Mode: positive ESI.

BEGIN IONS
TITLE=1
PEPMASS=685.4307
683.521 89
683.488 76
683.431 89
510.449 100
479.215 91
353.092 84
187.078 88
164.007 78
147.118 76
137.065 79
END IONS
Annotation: Tentative composition C42H63NaO4P+. This ion alone may not settle the call. RT 10.3 min.

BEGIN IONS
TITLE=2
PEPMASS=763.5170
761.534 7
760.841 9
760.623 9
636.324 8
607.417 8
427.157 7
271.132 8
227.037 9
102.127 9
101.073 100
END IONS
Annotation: Low-mass fragments fit 102.127 C6H16N+. RT 10.4 min.

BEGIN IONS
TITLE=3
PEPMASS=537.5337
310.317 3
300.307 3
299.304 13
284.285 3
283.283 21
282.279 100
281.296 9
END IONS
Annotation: Tentatively N-[2-(hexadecanoylamino)ethyl]hexadecanamide, CCCCCCCCCCCCCCCC(=O)NCCNC(=O)CCCCCCCCCCCCCCC or a related isomer (C34H68N2O2, [M+H]+). Likely class: Fatty Acyls. Estimated probability 0.68. RT 10.4 min.
Peak assignments: 281.296 C18H37N2+ | 282.279 C18H36NO+ | 299.304 C18H39N2O+
Possible structures for C34H68N2O2 [M+H]+ (probability): 0.68 N-[2-(hexadecanoylamino)ethyl]hexadecanamide, CCCCCCCCCCCCCCCC(=O)NCCNC(=O)CCCCCCCCCCCCCCC | 0.32 not listed

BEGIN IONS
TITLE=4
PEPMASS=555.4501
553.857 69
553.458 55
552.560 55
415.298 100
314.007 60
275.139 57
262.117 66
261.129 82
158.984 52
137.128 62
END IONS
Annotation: Tentative composition C31H65NaO4P+. This scan alone may not settle the call. RT 10.4 min.

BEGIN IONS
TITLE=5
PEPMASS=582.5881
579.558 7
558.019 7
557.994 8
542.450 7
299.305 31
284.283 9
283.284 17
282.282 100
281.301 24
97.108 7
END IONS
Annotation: Tentative composition C36H76N3O2+. This scan alone may not settle the call. Much of the strong signal is not assigned to this ion. RT 10.4 min.

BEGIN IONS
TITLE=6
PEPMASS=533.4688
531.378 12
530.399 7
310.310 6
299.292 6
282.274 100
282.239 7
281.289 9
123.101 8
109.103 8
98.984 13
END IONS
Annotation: Tentative composition C31H66O4P+. This ion alone may not settle the call. Much of the strong signal is not assigned to this ion. RT 10.5 min.

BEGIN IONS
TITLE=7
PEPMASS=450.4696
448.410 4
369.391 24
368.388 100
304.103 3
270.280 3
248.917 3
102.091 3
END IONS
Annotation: Tentative composition C30H60NO+. Estimated probability 0.71. RT 10.6 min.
Peak assignments: 368.388 C24H50NO+ (loss of C6H10)

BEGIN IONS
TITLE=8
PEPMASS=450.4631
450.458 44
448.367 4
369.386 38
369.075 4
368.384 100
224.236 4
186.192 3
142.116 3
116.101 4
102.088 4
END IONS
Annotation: Tentative composition C30H60NO+. This scan alone may not settle the call. Much of the strong signal is not assigned to this ion. RT 10.6 min.

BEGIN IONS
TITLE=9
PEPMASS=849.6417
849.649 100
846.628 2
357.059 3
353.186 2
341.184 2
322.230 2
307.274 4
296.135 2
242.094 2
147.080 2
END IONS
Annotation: Tentative composition C48H90NaO10+. This ion alone may not settle the call. RT 10.7 min.

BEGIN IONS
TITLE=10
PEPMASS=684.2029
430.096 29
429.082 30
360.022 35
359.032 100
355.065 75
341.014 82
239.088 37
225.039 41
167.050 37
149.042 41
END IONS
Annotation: Likely siloxane background ion. This scan alone may not settle the call. Estimated probability 0.93. RT 10.8 min.

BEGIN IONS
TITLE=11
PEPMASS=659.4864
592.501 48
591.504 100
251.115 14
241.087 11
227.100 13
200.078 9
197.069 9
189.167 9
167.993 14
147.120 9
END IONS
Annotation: No annotation. RT 10.9 min.

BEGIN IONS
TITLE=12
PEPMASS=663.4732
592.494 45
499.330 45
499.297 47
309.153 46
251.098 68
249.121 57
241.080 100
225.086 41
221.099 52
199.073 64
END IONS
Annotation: Not annotated. RT 10.9 min.

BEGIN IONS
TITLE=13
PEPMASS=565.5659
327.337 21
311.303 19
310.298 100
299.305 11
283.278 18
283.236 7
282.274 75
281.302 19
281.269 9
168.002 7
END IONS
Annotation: Tentative composition C36H73N2O2+. Estimated probability 0.57. RT 11.4 min.
Peak assignments: 283.236 C16H31N2O2+ | 299.305 C18H39N2O+ | 327.337 C20H43N2O+

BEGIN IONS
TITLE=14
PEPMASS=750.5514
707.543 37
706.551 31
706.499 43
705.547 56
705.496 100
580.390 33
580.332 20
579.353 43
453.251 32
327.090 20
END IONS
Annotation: Mass differences fit HNCO to 707.543, C2H7N to 705.496. RT 12.0 min.

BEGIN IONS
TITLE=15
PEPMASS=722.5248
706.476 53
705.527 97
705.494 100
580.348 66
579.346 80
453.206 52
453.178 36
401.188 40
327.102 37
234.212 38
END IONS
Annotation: Tentative composition C45H73NO4P+. This ion alone may not settle the call. RT 12.0 min.

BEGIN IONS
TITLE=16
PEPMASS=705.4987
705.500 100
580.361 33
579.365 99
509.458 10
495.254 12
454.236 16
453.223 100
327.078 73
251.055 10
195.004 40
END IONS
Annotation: Tentative composition C45H70O4P+. This scan alone may not settle the call. RT 12.0 min.

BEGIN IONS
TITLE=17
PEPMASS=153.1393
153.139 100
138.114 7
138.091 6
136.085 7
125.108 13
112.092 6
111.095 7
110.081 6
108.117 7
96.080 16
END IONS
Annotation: Composition C9H17N2+; not identified further. RT 12.2 min.

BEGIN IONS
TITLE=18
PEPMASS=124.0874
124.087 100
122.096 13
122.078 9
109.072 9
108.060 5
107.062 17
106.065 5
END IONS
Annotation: Tentative composition C6H10N3+. This scan alone may not settle the call. RT 12.2 min.

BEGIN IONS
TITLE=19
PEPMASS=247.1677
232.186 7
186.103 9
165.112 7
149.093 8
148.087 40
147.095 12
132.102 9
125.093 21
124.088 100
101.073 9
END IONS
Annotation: Composition C12H19N6+; not identified further. This scan alone may not settle the call. Estimated probability 0.94. RT 12.2 min.
Peak assignments: 124.088 C6H10N3+ (loss of C6H9N3) | 148.087 C8H10N3+ (loss of C4H9N3) | 165.112 C8H13N4+ (loss of C4H6N2) | 186.103 C11H12N3+ (loss of CH7N3)

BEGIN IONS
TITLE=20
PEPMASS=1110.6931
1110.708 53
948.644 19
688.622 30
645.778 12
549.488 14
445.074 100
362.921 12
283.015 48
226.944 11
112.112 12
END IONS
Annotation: Tentative composition C54H106NNaO18P+. This ion alone may not settle the call. Estimated probability 0.69. RT 12.3 min.
Peak assignments: 112.112 C7H14N+

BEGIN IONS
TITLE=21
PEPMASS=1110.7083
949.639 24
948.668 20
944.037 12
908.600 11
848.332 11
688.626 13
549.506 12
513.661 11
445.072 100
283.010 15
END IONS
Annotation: Tentative composition C54H106NNaO18P+. This ion alone may not settle the call. Estimated probability 0.73. RT 12.3 min.
Peak assignments: 283.010 C11H7O9+

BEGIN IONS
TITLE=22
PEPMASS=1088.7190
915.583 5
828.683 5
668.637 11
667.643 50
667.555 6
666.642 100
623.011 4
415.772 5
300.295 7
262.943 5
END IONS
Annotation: Ion C54H107NO18P+, likely [M+H]+ of C54H106NO18P; structure open. Likely class: Sphingolipids. Estimated probability 0.75. RT 12.3 min.
Peak assignments: 262.943 C3H4O12P+ | 666.642 C42H84NO4+ | 667.555 C40H75O7+ | 828.683 C48H95NO7P+
Possible structures for C54H106NO18P [M+H]+ (probability): 0.21 MIPC t18:0/24:0, CCCCCCCCCCCCCCCCCCCCCCC(O)C(=O)NC(COP(=O)(O)OC1C(O)C(O)C(O)C(O)C1OC1OC(CO)C(O)C(O)C1O)C(O)C(O)CCCCCCCCCCCCCC | 0.14 MIPC t20:0/22:0, CCCCCCCCCCCCCCCCCCCCC(O)C(=O)NC(COP(=O)(O)OC1C(O)C(O)C(O)C(O)C1OC1OC(CO)C(O)C(O)C1O)C(O)C(O)CCCCCCCCCCCCCCCC | 0.65 not listed

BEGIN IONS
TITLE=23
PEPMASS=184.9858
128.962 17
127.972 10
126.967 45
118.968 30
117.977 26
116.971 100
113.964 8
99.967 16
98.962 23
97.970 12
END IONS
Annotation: Likely inorganic or metal-containing ion. Estimated probability 0.80. RT 12.4 min.

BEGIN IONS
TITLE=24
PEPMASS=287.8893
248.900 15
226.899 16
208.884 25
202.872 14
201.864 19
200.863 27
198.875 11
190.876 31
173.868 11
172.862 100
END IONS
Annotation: Tentative composition C4H5Cl2KNO5S+. Estimated probability 0.55. RT 12.5 min.
Peak assignments: 172.862 Cl2KO2S+ (loss of C4H5NO3) | 202.872 CH2Cl2KO3S+ (loss of C3H3NO2)

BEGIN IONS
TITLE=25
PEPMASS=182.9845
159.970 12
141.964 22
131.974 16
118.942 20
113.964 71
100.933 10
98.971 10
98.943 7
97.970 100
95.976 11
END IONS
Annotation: Likely inorganic or metal-containing ion. Estimated probability 0.80. RT 12.7 min.

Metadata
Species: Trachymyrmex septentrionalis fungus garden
Acquired on: maXis
Study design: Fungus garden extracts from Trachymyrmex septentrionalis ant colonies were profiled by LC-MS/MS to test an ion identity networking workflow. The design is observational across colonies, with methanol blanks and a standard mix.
Preparation in this study: Fungus gardens extracted with dichloromethane:methanol 2:1; UltiMate 3000 UPLC, Kinetex C18 1.7 um 50x2.1 mm column, maXis Q-TOF, ESI positive.
Method: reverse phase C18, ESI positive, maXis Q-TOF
Extract: dichloromethane-methanol 2:1
Material: fungus garden
Latitude and longitude as deposited: 33.01 N, 81.90 W
Study: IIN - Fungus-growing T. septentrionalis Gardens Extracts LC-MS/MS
